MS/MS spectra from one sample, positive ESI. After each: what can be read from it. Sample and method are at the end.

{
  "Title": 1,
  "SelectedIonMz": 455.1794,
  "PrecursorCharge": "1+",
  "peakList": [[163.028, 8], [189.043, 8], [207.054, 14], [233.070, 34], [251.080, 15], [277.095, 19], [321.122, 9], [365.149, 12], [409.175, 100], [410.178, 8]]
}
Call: Reads as metal adduct ion. Observed at 2.4 min.

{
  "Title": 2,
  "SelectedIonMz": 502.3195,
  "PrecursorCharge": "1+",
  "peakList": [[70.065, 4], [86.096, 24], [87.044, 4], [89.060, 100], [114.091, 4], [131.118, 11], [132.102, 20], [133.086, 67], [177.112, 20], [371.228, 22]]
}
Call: Ion formula probably C22H48NO11+. This scan alone may not settle the call. Observed at 2.4 min.
Assigned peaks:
- m/z 87.044 C4H7O2+
- m/z 89.060 C4H9O2+
- m/z 177.112 C8H17O4+
- m/z 371.228 C16H35O9+

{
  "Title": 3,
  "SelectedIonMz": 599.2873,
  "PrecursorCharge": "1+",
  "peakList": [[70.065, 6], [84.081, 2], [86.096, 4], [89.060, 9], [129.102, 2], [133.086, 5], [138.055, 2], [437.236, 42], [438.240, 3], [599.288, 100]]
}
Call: Losses from the precursor: C6H10O5 to 437.236. Low-mass fragments fit 89.060 C4H9O2+, 86.096 C5H12N+, 84.081 C5H10N+, 70.065 C4H8N+. Often a marker: 89.060 (polyethylene glycol unit); isomers are possible. Observed at 2.5 min.

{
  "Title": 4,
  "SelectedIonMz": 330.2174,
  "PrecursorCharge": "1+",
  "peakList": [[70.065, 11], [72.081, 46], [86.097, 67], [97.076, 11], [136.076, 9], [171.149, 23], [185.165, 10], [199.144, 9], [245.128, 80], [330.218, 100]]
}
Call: Candidate ion formulas, none certain: C19H28N3O2+ 0.33. Low-mass fragments fit 97.076 C5H9N2+, 86.097 C5H12N+, 72.081 C4H10N+, 70.065 C4H8N+. Often a marker: 86.097 (leucine or isoleucine immonium); isomers are possible. Observed at 2.5 min.

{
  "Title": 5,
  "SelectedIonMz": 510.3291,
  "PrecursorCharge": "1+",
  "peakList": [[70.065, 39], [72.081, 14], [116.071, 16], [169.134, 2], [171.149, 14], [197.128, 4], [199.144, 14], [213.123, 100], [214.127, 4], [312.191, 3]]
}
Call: [M+H]+ of C25H43N5O6; probably CC(C)C(N)C(=O)NC(C(=O)NC(C(=O)N1CCCC1C(=O)N1CCCC1C(=O)O)C(C)C)C(C)C or a near isomer. Likely class: Polypeptides. Observed at 2.5 min.
Assigned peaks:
- m/z 70.065 C4H8N+
- m/z 72.081 C4H10N+
- m/z 116.071 C5H10NO2+
- m/z 171.149 C9H19N2O+
- m/z 199.144 C10H19N2O2+
- m/z 213.123 C10H17N2O3+
Structure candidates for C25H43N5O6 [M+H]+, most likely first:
- 79% CC(C)C(N)C(=O)NC(C(=O)NC(C(=O)N1CCCC1C(=O)N1CCCC1C(=O)O)C(C)C)C(C)C
- 21% not listed

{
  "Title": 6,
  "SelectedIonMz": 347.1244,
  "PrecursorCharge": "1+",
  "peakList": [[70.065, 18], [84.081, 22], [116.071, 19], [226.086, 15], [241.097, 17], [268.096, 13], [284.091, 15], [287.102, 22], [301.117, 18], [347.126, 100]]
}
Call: Ion formula probably C17H19N2O6+. Observed at 2.5 min.
Assigned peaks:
- m/z 70.065 C4H8N+
- m/z 84.081 C5H10N+
- m/z 116.071 C5H10NO2+
- m/z 226.086 C14H12NO2+
- m/z 241.097 C14H13N2O2+
- m/z 268.096 C16H14NO3+ (loss of CH5NO3)
- m/z 284.091 C16H14NO4+ (loss of CH5NO2)
- m/z 287.102 C15H15N2O4+ (loss of C2H4O2)
- m/z 301.117 C16H17N2O4+ (loss of CH2O2)
- m/z 347.126 precursor

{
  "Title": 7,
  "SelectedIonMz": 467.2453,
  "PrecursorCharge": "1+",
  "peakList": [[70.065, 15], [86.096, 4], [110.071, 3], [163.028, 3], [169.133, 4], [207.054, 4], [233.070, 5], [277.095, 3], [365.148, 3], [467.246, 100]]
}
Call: Low-mass fragments fit 86.096 C5H12N+, 70.065 C4H8N+. Often a marker: 86.096 (leucine or isoleucine immonium), 70.065 (proline immonium); isomers are possible. Observed at 2.5 min.

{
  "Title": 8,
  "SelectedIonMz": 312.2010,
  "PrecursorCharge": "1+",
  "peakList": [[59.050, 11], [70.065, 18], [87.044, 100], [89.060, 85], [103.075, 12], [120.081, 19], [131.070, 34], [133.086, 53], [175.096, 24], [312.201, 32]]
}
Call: Likely formula C13H26O7 ([M+NH4]+, ion C13H30NO7+). Observed at 2.5 min.
Assigned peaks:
- m/z 59.050 C3H7O+
- m/z 87.044 C4H7O2+
- m/z 89.060 C4H9O2+
- m/z 103.075 C5H11O2+
- m/z 131.070 C6H11O3+
- m/z 312.201 precursor
Structure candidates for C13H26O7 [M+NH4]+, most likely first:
- 29% COCCOCCOCCOCCOCCC(=O)OC
- 4% OCCOCCOCCOCCOCCOCC1CO1
- 4% COCCOCCOCCOCCOCCOCC=O
- 63% not listed

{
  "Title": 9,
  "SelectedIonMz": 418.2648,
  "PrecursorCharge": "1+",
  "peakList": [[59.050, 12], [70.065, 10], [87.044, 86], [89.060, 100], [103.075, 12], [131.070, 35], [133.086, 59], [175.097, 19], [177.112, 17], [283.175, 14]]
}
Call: Likely formula C17H36O10 ([M+NH4]+, ion C17H40NO10+). Observed at 2.6 min.
Assigned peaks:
- m/z 59.050 C3H7O+
- m/z 87.044 C4H7O2+
- m/z 89.060 C4H9O2+
- m/z 103.075 C5H11O2+
- m/z 131.070 C6H11O3+
- m/z 175.097 C8H15O4+
- m/z 177.112 C8H17O4+
- m/z 283.175 C12H27O7+

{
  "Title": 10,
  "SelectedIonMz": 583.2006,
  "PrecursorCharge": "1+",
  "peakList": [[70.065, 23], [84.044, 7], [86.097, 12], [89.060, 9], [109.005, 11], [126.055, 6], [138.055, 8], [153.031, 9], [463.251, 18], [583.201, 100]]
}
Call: Low-mass fragments fit 138.055 C7H8NO2+, 126.055 C6H8NO2+, 89.060 C4H9O2+, 86.097 C5H12N+, 84.044 C4H6NO+, 70.065 C4H8N+. Often a marker: 89.060 (polyethylene glycol unit), 86.097 (leucine or isoleucine immonium), 84.044 (glutamate or glutamine fragment); isomers are possible. Observed at 2.6 min.

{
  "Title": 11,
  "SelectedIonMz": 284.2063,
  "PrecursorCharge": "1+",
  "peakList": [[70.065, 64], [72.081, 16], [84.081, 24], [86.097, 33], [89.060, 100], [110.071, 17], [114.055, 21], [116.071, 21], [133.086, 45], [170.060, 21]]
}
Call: Composition C12H30NO6+; not identified further. Likely class: Organooxygen compounds. This scan alone may not settle the call. Observed at 2.6 min.
Assigned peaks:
- m/z 89.060 C4H9O2+

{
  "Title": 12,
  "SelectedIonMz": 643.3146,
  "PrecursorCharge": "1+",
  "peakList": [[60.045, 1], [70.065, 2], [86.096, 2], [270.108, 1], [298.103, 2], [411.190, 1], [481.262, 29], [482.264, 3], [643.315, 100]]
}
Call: Ion formula probably C26H52NaO16+. This scan alone may not settle the call. Observed at 2.6 min.
Assigned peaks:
- m/z 481.262 C20H42NaO11+
- m/z 643.315 precursor

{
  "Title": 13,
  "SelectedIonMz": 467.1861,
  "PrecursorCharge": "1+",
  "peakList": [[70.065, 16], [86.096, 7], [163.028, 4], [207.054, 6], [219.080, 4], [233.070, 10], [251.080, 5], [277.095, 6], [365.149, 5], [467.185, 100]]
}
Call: Low-mass fragments fit 86.096 C5H12N+, 70.065 C4H8N+. Often a marker: 86.096 (leucine or isoleucine immonium), 70.065 (proline immonium); isomers are possible. Observed at 2.6 min.

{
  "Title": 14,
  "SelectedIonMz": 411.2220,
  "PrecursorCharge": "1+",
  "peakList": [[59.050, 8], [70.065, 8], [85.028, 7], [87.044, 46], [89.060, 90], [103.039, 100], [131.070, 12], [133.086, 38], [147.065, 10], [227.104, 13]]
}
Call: Likely formula C18H34O10 ([M+H]+, ion C18H35O10+). Observed at 2.6 min.
Assigned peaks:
- m/z 59.050 C3H7O+
- m/z 85.028 C4H5O2+
- m/z 87.044 C4H7O2+
- m/z 89.060 C4H9O2+
- m/z 103.039 C4H7O3+
- m/z 131.070 C6H11O3+
- m/z 147.065 C6H11O4+
Structure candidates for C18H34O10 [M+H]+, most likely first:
- 15% O=C1COCCOCCOCCOCCOCCOCCOCCOCCO1 (in silico)
- 85% not listed

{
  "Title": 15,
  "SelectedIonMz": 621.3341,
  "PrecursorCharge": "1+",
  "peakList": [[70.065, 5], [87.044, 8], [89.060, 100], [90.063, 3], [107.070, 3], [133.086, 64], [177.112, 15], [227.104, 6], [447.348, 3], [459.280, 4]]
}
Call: Likely formula C26H52O16 ([M+H]+, ion C26H53O16+). Likely class: Organooxygen compounds. Observed at 2.6 min.
Assigned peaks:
- m/z 87.044 C4H7O2+
- m/z 89.060 C4H9O2+
- m/z 177.112 C8H17O4+
Structure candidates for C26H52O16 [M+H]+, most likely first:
- 19% OCCOCCOCCOCCOCCOCCOCCOCCOCCOCCOC1OC(CO)C(O)C(O)C1O (in silico)
- 3% OCCOCCOCCOCCOCCOCCOCCOCCOCCOCCOCC1OC(O)C(O)C(O)C1O
- 78% not listed

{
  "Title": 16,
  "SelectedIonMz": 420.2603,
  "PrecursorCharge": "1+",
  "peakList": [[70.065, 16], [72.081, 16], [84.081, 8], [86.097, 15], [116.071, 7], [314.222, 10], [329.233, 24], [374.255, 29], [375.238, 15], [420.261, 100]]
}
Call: Losses from the precursor: CH3NO to 375.238, CH2O2 to 374.255. Low-mass fragments fit 116.071 C5H10NO2+, 86.097 C5H12N+, 84.081 C5H10N+, 72.081 C4H10N+, 70.065 C4H8N+. Often a marker: 86.097 (leucine or isoleucine immonium), 84.081 (lysine or pipecolate immonium), 70.065 (proline immonium); isomers are possible. Observed at 2.7 min.

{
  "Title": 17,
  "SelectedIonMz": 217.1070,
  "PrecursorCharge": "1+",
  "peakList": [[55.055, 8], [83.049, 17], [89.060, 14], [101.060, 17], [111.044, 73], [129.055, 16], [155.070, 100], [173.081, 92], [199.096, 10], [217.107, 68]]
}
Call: Tentatively Lactone G (AA-DEG), O=C1CCCCC(=O)OCCOCCO1 (C10H16O5, [M+H]+). Observed at 2.7 min.
Assigned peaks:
- m/z 55.055 C4H7+
- m/z 83.049 C5H7O+
- m/z 89.060 C4H9O2+
- m/z 101.060 C5H9O2+
- m/z 111.044 C6H7O2+
- m/z 129.055 C6H9O3+ (loss of C4H8O2)
- m/z 155.070 C8H11O3+ (loss of C2H6O2)
- m/z 173.081 C8H13O4+ (loss of C2H4O)
- m/z 199.096 C10H15O4+ (loss of H2O)
- m/z 217.107 precursor
Structure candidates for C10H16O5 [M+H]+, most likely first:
- 63% Lactone G (AA-DEG), O=C1CCCCC(=O)OCCOCCO1
- 37% not listed

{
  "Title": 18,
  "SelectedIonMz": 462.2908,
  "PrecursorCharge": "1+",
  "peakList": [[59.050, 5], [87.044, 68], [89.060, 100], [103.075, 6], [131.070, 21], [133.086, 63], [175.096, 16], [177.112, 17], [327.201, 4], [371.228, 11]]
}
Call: [M+NH4]+ of C19H40O11; a weak lead is OCCOCCOCCOCCOCCOCCOCCOCCOCCOCO or something close to it. Observed at 2.7 min.
Assigned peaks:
- m/z 59.050 C3H7O+
- m/z 87.044 C4H7O2+
- m/z 89.060 C4H9O2+
- m/z 103.075 C5H11O2+
- m/z 131.070 C6H11O3+
- m/z 175.096 C8H15O4+
- m/z 177.112 C8H17O4+
- m/z 371.228 C16H35O9+ (loss of C3H9NO2)

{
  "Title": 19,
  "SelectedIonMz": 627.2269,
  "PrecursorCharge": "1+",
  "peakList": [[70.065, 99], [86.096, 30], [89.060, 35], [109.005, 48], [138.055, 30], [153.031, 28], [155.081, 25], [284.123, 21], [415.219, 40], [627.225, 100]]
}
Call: Low-mass fragments fit 89.060 C4H9O2+, 86.096 C5H12N+, 70.065 C4H8N+. Often a marker: 89.060 (polyethylene glycol unit), 86.096 (leucine or isoleucine immonium), 70.065 (proline immonium); isomers are possible. Observed at 2.7 min.

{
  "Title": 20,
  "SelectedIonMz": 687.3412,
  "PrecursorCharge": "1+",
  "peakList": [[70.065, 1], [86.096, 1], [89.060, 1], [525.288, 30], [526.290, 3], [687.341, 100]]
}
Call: Likely formula C28H56O17 ([M+Na]+, ion C28H56NaO17+). Observed at 2.7 min.
Assigned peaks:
- m/z 525.288 C22H46NaO12+
- m/z 687.341 precursor
Structure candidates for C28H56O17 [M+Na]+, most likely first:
- 18% OCCOCCOCCOCCOCCOCCOCCOCCOCCOCCOCCOC1OC(CO)C(O)C(O)C1O (in silico)
- 82% not listed

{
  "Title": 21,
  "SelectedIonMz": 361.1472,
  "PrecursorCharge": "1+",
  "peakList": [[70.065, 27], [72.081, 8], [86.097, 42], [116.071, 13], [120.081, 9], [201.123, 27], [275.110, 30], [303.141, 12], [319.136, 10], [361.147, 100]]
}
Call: Losses from the precursor: C2H2O to 319.136. Low-mass fragments fit 120.081 C8H10N+, 116.071 C5H10NO2+, 86.097 C5H12N+, 72.081 C4H10N+, 70.065 C4H8N+. Often a marker: 120.081 (phenylalanine immonium), 86.097 (leucine or isoleucine immonium), 70.065 (proline immonium); isomers are possible. Observed at 2.7 min.

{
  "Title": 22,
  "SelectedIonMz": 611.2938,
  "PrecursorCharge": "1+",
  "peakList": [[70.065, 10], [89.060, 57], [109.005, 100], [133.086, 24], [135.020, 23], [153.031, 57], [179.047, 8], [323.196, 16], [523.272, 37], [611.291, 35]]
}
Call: Low-mass fragments fit 89.060 C4H9O2+, 70.065 C4H8N+. Often a marker: 89.060 (polyethylene glycol unit); isomers are possible. Observed at 2.7 min.

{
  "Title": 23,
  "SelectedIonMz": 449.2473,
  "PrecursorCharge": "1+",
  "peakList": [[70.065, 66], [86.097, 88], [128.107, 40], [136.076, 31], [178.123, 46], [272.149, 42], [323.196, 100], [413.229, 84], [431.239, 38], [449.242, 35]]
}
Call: Ion formula probably C20H37N2O9+. This scan alone may not settle the call. Observed at 2.7 min.
Assigned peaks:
- m/z 70.065 C4H8N+
- m/z 86.097 C5H12N+
- m/z 128.107 C7H14NO+
- m/z 136.076 C8H10NO+
- m/z 178.123 C11H16NO+
- m/z 272.149 C13H22NO5+
- m/z 323.196 C17H27N2O4+
- m/z 413.229 C20H33N2O7+ (loss of 2 H2O)
- m/z 431.239 C20H35N2O8+ (loss of H2O)

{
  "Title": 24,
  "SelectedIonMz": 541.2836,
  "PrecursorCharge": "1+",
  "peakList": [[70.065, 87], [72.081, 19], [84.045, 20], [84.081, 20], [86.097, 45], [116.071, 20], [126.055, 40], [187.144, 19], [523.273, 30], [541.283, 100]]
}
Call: Losses from the precursor: H2O to 523.273. Low-mass fragments fit 116.071 C5H10NO2+, 86.097 C5H12N+, 84.081 C5H10N+, 84.045 C4H6NO+, 72.081 C4H10N+, 70.065 C4H8N+. Often a marker: 86.097 (leucine or isoleucine immonium), 84.081 (lysine or pipecolate immonium), 84.045 (glutamate or glutamine fragment); isomers are possible. Observed at 2.7 min.

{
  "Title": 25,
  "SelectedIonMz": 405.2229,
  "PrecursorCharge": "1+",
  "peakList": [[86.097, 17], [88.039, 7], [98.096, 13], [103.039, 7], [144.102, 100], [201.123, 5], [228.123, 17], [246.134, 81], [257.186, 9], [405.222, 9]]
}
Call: Likely formula C18H32N2O8 ([M+H]+, ion C18H33N2O8+). Likely class: Carboxylic acids and derivatives. Observed at 2.7 min.
Assigned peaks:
- m/z 86.097 C5H12N+
- m/z 88.039 C3H6NO2+
- m/z 98.096 C6H12N+
- m/z 103.039 C4H7O3+
- m/z 144.102 C7H14NO2+
- m/z 201.123 C9H17N2O3+
- m/z 228.123 C11H18NO4+
- m/z 246.134 C11H20NO5+
- m/z 257.186 C13H25N2O3+
- m/z 405.222 precursor

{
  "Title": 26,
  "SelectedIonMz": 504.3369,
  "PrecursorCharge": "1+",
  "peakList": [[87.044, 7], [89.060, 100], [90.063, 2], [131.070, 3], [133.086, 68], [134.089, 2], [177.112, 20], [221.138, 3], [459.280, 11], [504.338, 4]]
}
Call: Tentatively CCOCCOCCOCCOCCOCCOCCOCCOCCOCCOCCO (C22H46O11, [M+NH4]+). Likely class: Organooxygen compounds. Observed at 2.7 min.
Assigned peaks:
- m/z 87.044 C4H7O2+
- m/z 89.060 C4H9O2+
- m/z 177.112 C8H17O4+
- m/z 459.280 C20H43O11+ (loss of C2H7N)
- m/z 504.338 precursor
Structure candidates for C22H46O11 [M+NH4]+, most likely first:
- 64% CCOCCOCCOCCOCCOCCOCCOCCOCCOCCOCCO
- 3% OCCOCCOCCOCCOCCCCOCCOCCOCCOCCOCCO
- 33% not listed

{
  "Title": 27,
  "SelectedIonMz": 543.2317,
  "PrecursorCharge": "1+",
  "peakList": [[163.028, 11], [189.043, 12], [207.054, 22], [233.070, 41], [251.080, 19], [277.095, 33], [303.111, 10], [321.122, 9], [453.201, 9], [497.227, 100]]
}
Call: Ion formula probably C26H36N2NaO9+. This ion alone may not settle the call. Observed at 2.8 min.
Assigned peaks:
- m/z 189.043 C11H6N2Na+
- m/z 207.054 C11H8N2NaO+
- m/z 251.080 C13H12N2NaO2+
- m/z 277.095 C15H14N2NaO2+
- m/z 303.111 C17H16N2NaO2+
- m/z 321.122 C17H18N2NaO3+
- m/z 497.227 C25H34N2NaO7+ (loss of CH2O2)

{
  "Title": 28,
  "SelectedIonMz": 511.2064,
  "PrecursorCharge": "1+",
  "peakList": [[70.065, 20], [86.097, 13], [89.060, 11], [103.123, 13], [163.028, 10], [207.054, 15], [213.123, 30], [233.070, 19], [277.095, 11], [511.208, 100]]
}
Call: Low-mass fragments fit 103.123 C5H15N2+, 89.060 C4H9O2+, 86.097 C5H12N+, 70.065 C4H8N+. Often a marker: 89.060 (polyethylene glycol unit), 86.097 (leucine or isoleucine immonium), 70.065 (proline immonium); isomers are possible. Observed at 2.8 min.

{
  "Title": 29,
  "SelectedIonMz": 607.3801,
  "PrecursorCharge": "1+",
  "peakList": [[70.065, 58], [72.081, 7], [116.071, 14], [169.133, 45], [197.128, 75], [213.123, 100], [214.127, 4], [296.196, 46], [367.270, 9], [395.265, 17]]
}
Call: [M+H]+ of C30H50N6O7; a weak lead is CC(C)C(NC(=O)C1CCCN1)C(=O)NC(C(=O)NC(C(=O)N1CCCC1C(=O)N1CCCC1C(=O)O)C(C)C)C(C)C or something close to it. Likely class: Polypeptides. Observed at 2.8 min.
Assigned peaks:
- m/z 70.065 C4H8N+
- m/z 72.081 C4H10N+
- m/z 116.071 C5H10NO2+
- m/z 169.133 C9H17N2O+
- m/z 197.128 C10H17N2O2+
- m/z 213.123 C10H17N2O3+
- m/z 296.196 C15H26N3O3+
- m/z 395.265 C20H35N4O4+
Structure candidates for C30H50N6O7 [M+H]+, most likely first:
- 62% CC(C)C(NC(=O)C1CCCN1)C(=O)NC(C(=O)NC(C(=O)N1CCCC1C(=O)N1CCCC1C(=O)O)C(C)C)C(C)C
- 38% not listed

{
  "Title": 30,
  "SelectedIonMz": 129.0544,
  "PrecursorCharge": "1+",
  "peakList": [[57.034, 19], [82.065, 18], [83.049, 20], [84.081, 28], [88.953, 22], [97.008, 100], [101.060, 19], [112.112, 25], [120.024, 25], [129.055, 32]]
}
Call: Losses from the precursor: CO to 101.060, CH2O2 to 83.049. Low-mass fragments fit 83.049 C5H7O+, 57.034 C3H5O+. Observed at 2.8 min.

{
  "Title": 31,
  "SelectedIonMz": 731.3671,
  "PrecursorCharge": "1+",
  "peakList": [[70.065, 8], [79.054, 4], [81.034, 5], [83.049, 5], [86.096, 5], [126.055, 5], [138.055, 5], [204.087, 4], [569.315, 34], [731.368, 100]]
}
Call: Losses from the precursor: C6H10O5 to 569.315. Low-mass fragments fit 86.096 C5H12N+, 79.054 C6H7+, 70.065 C4H8N+. Often a marker: 70.065 (proline immonium); isomers are possible. Observed at 2.8 min.

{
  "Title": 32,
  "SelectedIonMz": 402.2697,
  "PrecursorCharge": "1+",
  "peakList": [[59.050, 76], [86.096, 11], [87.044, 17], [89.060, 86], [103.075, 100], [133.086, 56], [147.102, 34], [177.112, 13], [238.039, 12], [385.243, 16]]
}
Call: Tentatively COCCOCCOCCOCCOCCOCCOCCOCCO (C17H36O9, [M+NH4]+). Likely class: Organooxygen compounds. Observed at 2.8 min.
Assigned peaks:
- m/z 59.050 C3H7O+
- m/z 87.044 C4H7O2+
- m/z 89.060 C4H9O2+
- m/z 103.075 C5H11O2+
- m/z 147.102 C7H15O3+
- m/z 177.112 C8H17O4+
- m/z 385.243 C17H37O9+ (loss of NH3)
Structure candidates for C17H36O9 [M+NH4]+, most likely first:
- 69% COCCOCCOCCOCCOCCOCCOCCOCCO
- 31% not listed

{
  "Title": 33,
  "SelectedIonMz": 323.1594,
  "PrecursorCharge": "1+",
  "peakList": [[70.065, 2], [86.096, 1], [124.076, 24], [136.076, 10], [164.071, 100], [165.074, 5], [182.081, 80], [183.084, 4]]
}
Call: Ion formula probably C16H23N2O5+. Observed at 2.8 min.
Assigned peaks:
- m/z 124.076 C7H10NO+
- m/z 136.076 C8H10NO+
- m/z 164.071 C9H10NO2+
- m/z 182.081 C9H12NO3+

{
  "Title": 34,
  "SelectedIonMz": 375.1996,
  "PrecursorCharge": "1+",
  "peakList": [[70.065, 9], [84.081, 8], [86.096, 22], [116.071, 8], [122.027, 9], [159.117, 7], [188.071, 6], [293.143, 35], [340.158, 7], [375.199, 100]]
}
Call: Low-mass fragments fit 159.117 C12H15+, 116.071 C5H10NO2+, 86.096 C5H12N+, 84.081 C5H10N+, 70.065 C4H8N+. Often a marker: 86.096 (leucine or isoleucine immonium), 84.081 (lysine or pipecolate immonium), 70.065 (proline immonium); isomers are possible. Observed at 2.8 min.

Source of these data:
Organism or sample type: Homo sapiens
Instrument: Q Exactive
Study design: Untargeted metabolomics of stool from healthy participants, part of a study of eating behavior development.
Clinical group: healthy
Extract: ethanol-water (9:1)
Material: stool
Method: C18 RP-UHPLC, Q Exactive, positive mode
Study: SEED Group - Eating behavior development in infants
